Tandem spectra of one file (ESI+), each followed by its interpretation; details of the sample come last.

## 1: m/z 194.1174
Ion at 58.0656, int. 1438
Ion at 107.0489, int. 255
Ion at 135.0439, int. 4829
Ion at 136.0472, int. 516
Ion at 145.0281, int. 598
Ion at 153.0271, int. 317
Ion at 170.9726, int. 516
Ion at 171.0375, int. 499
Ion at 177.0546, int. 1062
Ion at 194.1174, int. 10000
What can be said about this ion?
C11H16NO2+; most likely C11H15NO2 as [M+H]+. No structure assigned. A better scan would help confirm this. RT 0.0 min.
Chance of each structure for C11H15NO2 [M+H]+: Butyl 4-aminobenzoate, CCCCOC(=O)c1ccc(N)cc1, p=0.08 | CNC(C)Cc1cccc(C(=O)O)c1 (in silico), p=0.05 | 4-[2-(methylamino)propyl]benzoic acid, CNC(C)Cc1ccc(C(=O)O)cc1, p=0.03 | not listed, p=0.84
Annotated peaks: 58.0656 C3H8N+ | 107.0489 C7H7O+ | 135.0439 C8H7O2+ | 194.1174 C11H16NO2+ (precursor)

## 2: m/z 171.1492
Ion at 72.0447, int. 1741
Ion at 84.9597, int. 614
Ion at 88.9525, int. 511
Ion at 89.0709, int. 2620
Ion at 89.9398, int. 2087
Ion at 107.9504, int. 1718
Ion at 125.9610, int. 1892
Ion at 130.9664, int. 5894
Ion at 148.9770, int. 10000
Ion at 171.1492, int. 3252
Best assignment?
Ion formula probably C9H19N2O+. Much of the strong signal is not assigned to this ion. RT 0.1 min.

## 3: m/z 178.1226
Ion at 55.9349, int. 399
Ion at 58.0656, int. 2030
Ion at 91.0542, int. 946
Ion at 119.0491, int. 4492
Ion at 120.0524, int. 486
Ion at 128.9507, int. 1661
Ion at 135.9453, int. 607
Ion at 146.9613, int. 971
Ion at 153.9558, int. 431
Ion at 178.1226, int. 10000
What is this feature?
[M]+ of C11H16NO, probably trimethyl(phenacyl)azanium, C[N+](C)(C)CC(=O)c1ccccc1. RT 0.1 min.
Chance of each structure for C11H16NO [M]+: trimethyl(phenacyl)azanium, C[N+](C)(C)CC(=O)c1ccccc1, p=0.75 | not listed, p=0.25
Annotated peaks: 58.0656 C3H8N+ dimethyliminium | 91.0542 C7H7+ | 119.0491 C8H7O+ | 178.1226 C11H16NO+ (precursor)

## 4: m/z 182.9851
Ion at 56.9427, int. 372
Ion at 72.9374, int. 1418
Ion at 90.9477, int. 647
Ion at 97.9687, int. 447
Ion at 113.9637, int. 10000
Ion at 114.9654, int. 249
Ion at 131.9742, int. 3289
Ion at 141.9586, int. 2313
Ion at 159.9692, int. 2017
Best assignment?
Likely inorganic or metal-containing ion. RT 0.1 min.

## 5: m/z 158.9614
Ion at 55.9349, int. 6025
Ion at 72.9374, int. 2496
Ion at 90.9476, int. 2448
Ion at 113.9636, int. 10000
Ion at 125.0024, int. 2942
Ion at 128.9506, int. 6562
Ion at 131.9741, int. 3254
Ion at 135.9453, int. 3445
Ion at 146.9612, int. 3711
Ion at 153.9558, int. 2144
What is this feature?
Likely inorganic or metal-containing ion. RT 0.1 min.

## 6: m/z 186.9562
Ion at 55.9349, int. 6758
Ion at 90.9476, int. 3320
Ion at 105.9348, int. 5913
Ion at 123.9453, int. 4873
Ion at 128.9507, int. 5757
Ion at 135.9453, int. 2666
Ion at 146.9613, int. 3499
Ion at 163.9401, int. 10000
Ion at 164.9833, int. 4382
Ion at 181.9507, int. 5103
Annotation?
Likely inorganic or metal-containing ion. RT 0.1 min.

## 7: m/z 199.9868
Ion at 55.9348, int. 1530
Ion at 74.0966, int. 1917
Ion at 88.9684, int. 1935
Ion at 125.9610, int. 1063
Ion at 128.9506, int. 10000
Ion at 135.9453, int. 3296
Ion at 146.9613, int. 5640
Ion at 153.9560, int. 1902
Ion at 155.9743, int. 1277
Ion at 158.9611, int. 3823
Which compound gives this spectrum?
Likely inorganic or metal-containing ion. RT 0.1 min.

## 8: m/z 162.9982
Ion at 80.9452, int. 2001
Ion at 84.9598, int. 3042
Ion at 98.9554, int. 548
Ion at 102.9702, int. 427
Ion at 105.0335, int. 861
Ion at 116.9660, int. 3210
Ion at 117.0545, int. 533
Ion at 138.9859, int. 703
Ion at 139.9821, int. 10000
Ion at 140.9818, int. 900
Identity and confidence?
Likely inorganic or metal-containing ion. A better scan would help confirm this. RT 0.1 min.

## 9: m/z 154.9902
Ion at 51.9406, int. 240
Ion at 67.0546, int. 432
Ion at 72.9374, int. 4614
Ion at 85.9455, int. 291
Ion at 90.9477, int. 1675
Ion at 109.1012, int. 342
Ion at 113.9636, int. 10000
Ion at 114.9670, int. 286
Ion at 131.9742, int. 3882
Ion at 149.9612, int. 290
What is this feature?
Likely inorganic or metal-containing ion. RT 0.1 min.

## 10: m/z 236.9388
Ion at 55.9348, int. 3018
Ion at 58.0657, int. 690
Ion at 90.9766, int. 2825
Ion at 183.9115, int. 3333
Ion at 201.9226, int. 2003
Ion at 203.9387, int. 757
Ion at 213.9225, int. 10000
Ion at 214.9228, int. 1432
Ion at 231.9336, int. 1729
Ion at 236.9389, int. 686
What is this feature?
Likely inorganic or metal-containing ion. RT 0.1 min.

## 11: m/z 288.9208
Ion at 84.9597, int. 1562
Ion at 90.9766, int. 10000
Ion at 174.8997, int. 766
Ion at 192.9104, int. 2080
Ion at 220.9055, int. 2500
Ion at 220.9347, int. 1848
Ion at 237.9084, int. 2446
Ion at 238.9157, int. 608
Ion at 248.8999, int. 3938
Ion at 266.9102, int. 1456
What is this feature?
Likely inorganic or metal-containing ion. RT 0.1 min.

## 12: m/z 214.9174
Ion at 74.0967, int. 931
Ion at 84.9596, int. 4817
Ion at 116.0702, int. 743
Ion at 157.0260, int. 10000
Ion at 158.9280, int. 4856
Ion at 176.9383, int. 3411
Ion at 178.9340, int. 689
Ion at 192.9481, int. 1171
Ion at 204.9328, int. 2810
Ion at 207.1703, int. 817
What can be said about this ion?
Likely inorganic or metal-containing ion. RT 0.1 min.

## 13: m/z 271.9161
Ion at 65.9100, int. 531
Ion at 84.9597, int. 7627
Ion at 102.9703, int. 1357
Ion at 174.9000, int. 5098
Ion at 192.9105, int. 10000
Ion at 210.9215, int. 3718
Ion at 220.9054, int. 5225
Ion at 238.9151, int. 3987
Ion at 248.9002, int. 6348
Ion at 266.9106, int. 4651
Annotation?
Likely inorganic or metal-containing ion. RT 0.1 min.

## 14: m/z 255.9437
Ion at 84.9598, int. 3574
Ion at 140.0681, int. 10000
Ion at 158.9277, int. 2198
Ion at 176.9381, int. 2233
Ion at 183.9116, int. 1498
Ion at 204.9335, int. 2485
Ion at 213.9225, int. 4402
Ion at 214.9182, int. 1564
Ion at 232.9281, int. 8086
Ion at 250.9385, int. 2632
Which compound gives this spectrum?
Likely inorganic or metal-containing ion. RT 0.1 min.

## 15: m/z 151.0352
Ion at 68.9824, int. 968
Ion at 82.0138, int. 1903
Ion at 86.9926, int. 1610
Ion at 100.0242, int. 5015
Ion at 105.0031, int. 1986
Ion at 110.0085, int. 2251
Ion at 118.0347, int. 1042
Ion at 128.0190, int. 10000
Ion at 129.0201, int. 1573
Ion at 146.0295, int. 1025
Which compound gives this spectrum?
Probably not a sample metabolite as such: magnesium adduct ion, MgC5H7N2O2+. RT 0.2 min.

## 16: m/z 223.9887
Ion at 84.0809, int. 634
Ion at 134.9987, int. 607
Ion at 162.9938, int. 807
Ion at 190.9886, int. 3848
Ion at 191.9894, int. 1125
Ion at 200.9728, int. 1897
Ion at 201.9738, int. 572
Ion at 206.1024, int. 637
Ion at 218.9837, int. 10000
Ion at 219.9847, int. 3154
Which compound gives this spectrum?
Likely metal adduct ion. RT 0.2 min.

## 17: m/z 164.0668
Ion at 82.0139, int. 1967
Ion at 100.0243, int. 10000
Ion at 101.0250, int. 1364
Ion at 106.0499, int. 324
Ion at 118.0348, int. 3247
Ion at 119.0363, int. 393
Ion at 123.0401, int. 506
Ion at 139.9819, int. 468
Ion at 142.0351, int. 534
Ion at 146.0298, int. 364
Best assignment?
Probably not a sample metabolite as such: magnesium adduct ion, MgC6H10N3O+. RT 0.2 min.

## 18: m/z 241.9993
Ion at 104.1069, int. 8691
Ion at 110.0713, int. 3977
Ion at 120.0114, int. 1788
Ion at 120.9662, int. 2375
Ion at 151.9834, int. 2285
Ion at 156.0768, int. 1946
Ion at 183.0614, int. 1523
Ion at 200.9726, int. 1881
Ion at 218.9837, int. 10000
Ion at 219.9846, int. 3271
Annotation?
Likely inorganic or metal-containing ion. A better scan would help confirm this. RT 0.3 min.

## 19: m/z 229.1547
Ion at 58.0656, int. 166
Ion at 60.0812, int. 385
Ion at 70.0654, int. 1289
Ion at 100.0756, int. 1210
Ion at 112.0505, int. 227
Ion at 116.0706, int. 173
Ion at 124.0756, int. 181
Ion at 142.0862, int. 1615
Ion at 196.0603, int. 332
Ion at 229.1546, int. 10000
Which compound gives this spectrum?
[M]+ of C11H21N2O3; best candidate, uncertain: Tmap, CC(C(=O)N1CCCC1C(=O)[O-])[N+](C)(C)C. RT 0.3 min.
Chance of each structure for C11H20N2O3 [M]+: Tmap, CC(C(=O)N1CCCC1C(=O)[O-])[N+](C)(C)C, p=0.67 | not listed, p=0.33
Annotated peaks: 58.0656 C3H8N+ | 60.0812 C3H10N+ | 70.0654 C4H8N+ | 100.0756 C5H10NO+ | 116.0706 C5H10NO2+ | 124.0756 C7H10NO+ | 142.0862 C7H12NO2+ | 229.1546 C11H21N2O3+ (precursor)

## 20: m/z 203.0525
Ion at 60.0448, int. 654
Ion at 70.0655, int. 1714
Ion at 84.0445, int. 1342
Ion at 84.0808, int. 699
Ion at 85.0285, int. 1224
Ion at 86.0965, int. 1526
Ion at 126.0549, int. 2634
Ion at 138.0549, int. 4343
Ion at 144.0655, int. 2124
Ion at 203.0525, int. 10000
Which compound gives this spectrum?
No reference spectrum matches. Formula: undetermined. Low-mass fragments fit 84.0445 C4H6NO+, 60.0448 C2H6NO+. Commonly read as 84.0445 (glutamate or glutamine fragment), though other structures fit. RT 0.3 min.

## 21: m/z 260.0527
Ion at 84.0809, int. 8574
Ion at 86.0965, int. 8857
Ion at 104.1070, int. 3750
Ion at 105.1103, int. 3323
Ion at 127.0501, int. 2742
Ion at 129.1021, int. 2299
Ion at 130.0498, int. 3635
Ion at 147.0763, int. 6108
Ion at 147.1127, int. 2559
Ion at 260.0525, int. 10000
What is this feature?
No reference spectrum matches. Formula: undetermined. Low-mass fragments fit 130.0498 C5H8NO3+, 104.1070 C5H14NO+. Commonly read as 104.1070 (choline), though other structures fit. RT 0.3 min.

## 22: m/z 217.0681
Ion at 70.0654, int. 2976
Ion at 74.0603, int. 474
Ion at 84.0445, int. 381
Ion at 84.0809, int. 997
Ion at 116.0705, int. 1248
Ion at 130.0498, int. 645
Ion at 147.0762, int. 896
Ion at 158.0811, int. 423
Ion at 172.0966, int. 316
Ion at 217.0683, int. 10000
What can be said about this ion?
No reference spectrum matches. Formula: undetermined. Low-mass fragments fit 147.0762 C5H11N2O3+, 84.0445 C4H6NO+, 74.0603 C3H8NO+, 70.0654 C4H8N+. Commonly read as 70.0654 (proline immonium), though other structures fit. RT 0.3 min.

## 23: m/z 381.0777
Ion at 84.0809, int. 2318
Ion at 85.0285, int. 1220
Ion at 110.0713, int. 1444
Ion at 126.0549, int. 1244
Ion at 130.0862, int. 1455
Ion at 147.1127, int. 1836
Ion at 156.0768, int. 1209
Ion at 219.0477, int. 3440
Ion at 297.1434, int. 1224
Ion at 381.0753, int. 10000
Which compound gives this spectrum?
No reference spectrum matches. Formula: undetermined. Low-mass fragments fit 147.1127 C6H15N2O2+, 85.0285 C4H5O2+, 84.0809 C5H10N+. Commonly read as 84.0809 (lysine or pipecolate immonium), though other structures fit. RT 0.3 min.

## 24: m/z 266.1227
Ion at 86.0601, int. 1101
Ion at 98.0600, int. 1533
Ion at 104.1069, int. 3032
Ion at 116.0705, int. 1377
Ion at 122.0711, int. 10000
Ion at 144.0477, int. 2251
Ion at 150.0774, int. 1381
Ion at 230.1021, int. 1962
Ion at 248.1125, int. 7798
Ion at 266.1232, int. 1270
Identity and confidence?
Composition C10H20NO7+; not identified further. Class: Carboxylic acids and derivatives. RT 0.3 min.
Annotated peaks: 86.0601 C4H8NO+ | 98.0600 C5H8NO+ | 104.1069 C5H14NO+ | 116.0705 C5H10NO2+ | 230.1021 C10H16NO5+ | 248.1125 C10H18NO6+ | 266.1232 C10H20NO7+ (precursor)

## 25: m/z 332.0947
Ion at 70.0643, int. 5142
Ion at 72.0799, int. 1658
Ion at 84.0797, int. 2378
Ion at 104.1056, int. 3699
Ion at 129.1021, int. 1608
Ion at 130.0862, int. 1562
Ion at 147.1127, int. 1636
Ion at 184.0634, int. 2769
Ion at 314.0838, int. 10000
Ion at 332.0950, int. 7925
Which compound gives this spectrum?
C11H19NNaO9+; most likely C11H19NO9 as [M+Na]+. No structure assigned. RT 0.3 min.
Chance of each structure for C11H19NO9 [M+Na]+: N-acetylneuraminate, CC(=O)NC1C(O)CC(O)(C(=O)O)OC1C(O)C(O)CO, p=0.30 | Aceneuramic acid, CC(=O)NC(C(O)CC(=O)C(=O)O)C(O)C(O)C(O)CO, p=0.14 | CC(=O)N(O)C1C(O)CC(O)(C(=O)O)OC1CC(O)CO, p=0.08 | CC(=O)NC1C(O)CC(O)(C(=O)O)OC(C(O)CO)C1O, p=0.04 | not listed, p=0.44
Annotated peaks: 70.0643 C4H8N+ | 72.0799 C4H10N+ | 84.0797 C5H10N+ | 130.0862 C6H12NO2+ | 314.0838 C11H17NNaO8+ | 332.0950 C11H19NNaO9+ (precursor)

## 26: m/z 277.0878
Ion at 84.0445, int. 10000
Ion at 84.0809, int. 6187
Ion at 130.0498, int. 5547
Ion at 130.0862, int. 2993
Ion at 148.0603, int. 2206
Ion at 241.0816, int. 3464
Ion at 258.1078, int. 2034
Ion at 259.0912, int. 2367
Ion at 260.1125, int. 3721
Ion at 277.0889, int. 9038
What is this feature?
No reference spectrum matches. Formula: undetermined. RT 0.3 min.

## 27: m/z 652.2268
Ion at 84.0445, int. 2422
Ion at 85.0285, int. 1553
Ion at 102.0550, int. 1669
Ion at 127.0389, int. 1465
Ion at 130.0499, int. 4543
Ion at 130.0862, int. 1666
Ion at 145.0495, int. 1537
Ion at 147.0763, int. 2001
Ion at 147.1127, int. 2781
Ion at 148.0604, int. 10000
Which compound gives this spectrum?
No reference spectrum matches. Formula: undetermined. Low-mass fragments fit 130.0499 C5H8NO3+, 102.0550 C4H8NO2+, 85.0285 C4H5O2+, 84.0445 C4H6NO+. Commonly read as 84.0445 (glutamate or glutamine fragment), though other structures fit. RT 0.3 min.

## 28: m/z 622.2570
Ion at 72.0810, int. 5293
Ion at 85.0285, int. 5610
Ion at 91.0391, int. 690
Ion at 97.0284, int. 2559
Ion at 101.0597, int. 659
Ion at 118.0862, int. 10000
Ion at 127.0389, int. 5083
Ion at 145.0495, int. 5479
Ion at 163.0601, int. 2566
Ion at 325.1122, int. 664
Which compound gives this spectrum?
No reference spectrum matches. Formula: undetermined. Low-mass fragments fit 118.0862 C5H12NO2+, 91.0391 C3H7O3+, 85.0285 C4H5O2+, 72.0810 C4H10N+. RT 0.4 min.

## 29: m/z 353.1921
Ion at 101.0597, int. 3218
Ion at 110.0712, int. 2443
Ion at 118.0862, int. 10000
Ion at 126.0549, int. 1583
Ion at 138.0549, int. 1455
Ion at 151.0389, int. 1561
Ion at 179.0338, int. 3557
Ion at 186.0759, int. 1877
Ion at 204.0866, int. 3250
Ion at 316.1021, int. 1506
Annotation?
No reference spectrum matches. Formula: undetermined. Low-mass fragments fit 118.0862 C5H12NO2+. RT 0.4 min.

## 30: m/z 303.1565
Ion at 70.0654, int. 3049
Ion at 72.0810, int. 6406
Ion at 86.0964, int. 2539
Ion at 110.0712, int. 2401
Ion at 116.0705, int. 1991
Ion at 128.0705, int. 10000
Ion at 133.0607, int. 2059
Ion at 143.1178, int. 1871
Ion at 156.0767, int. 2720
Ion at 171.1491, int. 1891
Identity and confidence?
Ion formula probably C13H23N2O6+. This spectrum alone may not be enough to confirm it. RT 0.4 min.
Annotated peaks: 70.0654 C4H8N+ | 72.0810 C4H10N+ | 86.0964 C5H12N+ | 116.0705 C5H10NO2+ | 128.0705 C6H10NO2+ | 133.0607 C4H9N2O3+ | 143.1178 C7H15N2O+ | 171.1491 C9H19N2O+

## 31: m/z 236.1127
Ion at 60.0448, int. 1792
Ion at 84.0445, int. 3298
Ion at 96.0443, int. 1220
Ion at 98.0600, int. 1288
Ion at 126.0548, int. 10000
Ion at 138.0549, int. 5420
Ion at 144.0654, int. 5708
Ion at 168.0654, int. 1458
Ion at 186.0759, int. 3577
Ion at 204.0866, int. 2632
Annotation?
[M+H]+ of C9H17NO6; probably Methyl 2-acetamido-2-deoxy-glucopyranoside, COC1OC(CO)C(O)C(O)C1NC(C)=O or a near isomer. RT 0.4 min.
Chance of each structure for C9H17NO6 [M+H]+: Methyl 2-acetamido-2-deoxy-glucopyranoside, COC1OC(CO)C(O)C(O)C1NC(C)=O, p=0.30 | COC1OC(CO)C(O)C(NC(C)=O)C1O, p=0.04 | COC1OC(C(O)CO)C(O)C1NC(C)=O, p=0.03 | not listed, p=0.63
Annotated peaks: 60.0448 C2H6NO+ | 84.0445 C4H6NO+ | 96.0443 C5H6NO+ | 98.0600 C5H8NO+ | 126.0548 C6H8NO2+ | 138.0549 C7H8NO2+ | 144.0654 C6H10NO3+ | 168.0654 C8H10NO3+ | 186.0759 C8H12NO4+ | 204.0866 C8H14NO5+

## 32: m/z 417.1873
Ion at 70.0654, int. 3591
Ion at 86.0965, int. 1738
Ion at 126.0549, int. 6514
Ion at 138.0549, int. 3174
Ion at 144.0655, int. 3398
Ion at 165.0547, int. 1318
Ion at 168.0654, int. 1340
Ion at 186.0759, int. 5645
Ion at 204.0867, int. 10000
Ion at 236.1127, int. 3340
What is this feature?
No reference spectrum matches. Formula: undetermined. Low-mass fragments fit 144.0655 C6H10NO3+, 86.0965 C5H12N+, 70.0654 C4H8N+. Commonly read as 86.0965 (leucine or isoleucine immonium), 70.0654 (proline immonium), though other structures fit. RT 0.4 min.

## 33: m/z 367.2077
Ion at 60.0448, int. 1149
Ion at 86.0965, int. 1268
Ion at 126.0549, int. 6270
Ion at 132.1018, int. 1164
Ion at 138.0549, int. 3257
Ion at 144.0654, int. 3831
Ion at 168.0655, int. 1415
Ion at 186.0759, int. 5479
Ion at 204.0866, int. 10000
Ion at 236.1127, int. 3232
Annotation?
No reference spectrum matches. Formula: undetermined. Low-mass fragments fit 144.0654 C6H10NO3+, 86.0965 C5H12N+, 60.0448 C2H6NO+. RT 0.4 min.

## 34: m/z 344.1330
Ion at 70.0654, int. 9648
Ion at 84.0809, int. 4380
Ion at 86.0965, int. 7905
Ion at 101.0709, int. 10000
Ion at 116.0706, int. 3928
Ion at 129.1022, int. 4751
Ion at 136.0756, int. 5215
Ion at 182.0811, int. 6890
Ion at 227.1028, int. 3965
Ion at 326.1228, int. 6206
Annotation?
Composition C15H22NO8+; not identified further. Class: Carboxylic acids and derivatives. RT 0.4 min.
Annotated peaks: 70.0654 C4H8N+ | 84.0809 C5H10N+ | 86.0965 C5H12N+ | 116.0706 C5H10NO2+ | 136.0756 C8H10NO+ | 182.0811 C9H12NO3+ | 326.1228 C15H20NO7+

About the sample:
Species: Mus musculus
Mass spectrometer: Q Exactive
Run details: method: C18 UHPLC, Q Exactive, positive mode; strain: C57BL/6N; material: feces
Data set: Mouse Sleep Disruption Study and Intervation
Tags: Sleep Disruption
